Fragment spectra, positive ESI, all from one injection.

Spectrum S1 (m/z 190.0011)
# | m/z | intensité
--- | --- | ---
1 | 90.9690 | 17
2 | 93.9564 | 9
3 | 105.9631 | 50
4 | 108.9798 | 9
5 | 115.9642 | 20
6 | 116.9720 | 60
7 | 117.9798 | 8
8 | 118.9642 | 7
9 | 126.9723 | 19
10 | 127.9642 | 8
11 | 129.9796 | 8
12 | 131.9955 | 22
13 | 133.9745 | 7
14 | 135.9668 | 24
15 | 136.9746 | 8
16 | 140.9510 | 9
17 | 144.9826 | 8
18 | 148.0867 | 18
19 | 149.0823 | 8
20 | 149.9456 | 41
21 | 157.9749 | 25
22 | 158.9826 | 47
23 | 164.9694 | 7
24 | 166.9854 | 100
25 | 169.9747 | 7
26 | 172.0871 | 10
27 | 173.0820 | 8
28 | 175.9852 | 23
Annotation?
Likely inorganic or metal-containing ion. This scan alone may not settle the call. (p = 0.51). RT = 8.4 min

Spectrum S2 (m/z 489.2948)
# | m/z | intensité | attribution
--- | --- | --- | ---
1 | 82.9363 | 7 | 
2 | 112.9283 | 6 | 
3 | 148.9977 | 39 | 
4 | 341.3072 | 15 | C24H39N+•
5 | 489.2970 | 100 | precursor
Annotation?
Ion formula probably C27H41N2O6+. This scan alone may not settle the call. (p = 0.70). RT = 8.8 min

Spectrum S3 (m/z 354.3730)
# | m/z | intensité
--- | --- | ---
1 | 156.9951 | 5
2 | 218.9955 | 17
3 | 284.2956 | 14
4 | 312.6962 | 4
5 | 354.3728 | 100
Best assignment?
Ion formula probably C23H48NO+. RT = 9.3 min

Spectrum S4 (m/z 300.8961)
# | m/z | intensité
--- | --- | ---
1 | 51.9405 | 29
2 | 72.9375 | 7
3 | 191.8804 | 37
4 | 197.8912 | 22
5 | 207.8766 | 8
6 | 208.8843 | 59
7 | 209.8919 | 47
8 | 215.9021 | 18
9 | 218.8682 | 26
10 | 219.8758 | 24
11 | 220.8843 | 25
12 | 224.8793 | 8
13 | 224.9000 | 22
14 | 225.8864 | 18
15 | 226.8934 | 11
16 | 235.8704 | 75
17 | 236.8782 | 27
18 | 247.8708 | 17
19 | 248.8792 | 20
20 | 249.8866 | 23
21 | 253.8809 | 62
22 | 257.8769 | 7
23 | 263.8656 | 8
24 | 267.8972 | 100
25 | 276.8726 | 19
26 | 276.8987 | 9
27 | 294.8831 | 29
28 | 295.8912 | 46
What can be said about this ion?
Likely inorganic or metal-containing ion. (p = 0.80). RT = 11.9 min

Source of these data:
Organism: Mus musculus
Acquired on: Q Exactive
Extract: methanol-water (1:1)
Method: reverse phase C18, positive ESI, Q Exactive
Material: jejunum
Dataset: ABX 3D Mouse Plates 1-16
Keywords: 3DMouse
